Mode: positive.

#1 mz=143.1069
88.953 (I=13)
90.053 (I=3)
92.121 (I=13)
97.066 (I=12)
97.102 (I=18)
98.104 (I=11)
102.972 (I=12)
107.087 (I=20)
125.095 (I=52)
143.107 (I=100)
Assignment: Ion C8H15O2+, likely [M+H]+ of C8H14O2; structure open. Likely class: Lactones. This scan alone may not settle the call. Estimated probability 0.92. tR 1.3 min.
Annotated peaks: 143.107: C8H15O2+ (precursor); 125.095: C8H13O+ loss of H2O; 107.087: C8H11+ loss of 2 H2O; 97.102: C7H13+ loss of CH2O2; 97.066: C6H9O+ loss of C2H6O
Possible structures for C8H14O2 [M+H]+ (probability): CCCC1CCCC(=O)O1 0.34; gamma-Octanolactone, CCCCC1CCC(=O)O1 0.11; other 0.55

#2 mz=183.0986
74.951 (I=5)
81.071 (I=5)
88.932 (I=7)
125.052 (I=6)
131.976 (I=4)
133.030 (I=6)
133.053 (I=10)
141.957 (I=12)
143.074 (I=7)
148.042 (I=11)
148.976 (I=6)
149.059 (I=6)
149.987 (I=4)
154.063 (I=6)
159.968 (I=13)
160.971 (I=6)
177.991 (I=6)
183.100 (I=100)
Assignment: Likely inorganic or metal-containing ion. This scan alone may not settle the call. Estimated probability 0.77. tR 1.3 min.

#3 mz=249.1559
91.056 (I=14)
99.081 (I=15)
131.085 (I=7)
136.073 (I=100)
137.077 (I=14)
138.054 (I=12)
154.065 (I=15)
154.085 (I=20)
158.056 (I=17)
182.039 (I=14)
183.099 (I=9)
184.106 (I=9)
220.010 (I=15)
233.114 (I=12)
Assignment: Ion formula C12H22N2NaO2+; adduct and structure open. This scan alone may not settle the call. Estimated probability 0.98. tR 1.4 min.
Annotated peaks: 136.073: C6H11NNaO+; 99.081: C6H11O+; 91.056: C7H7+

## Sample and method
Mass spectrometer: maXis
Run type: blank
Method: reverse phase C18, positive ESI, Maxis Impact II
Study: Lululemon clothes study
Accession: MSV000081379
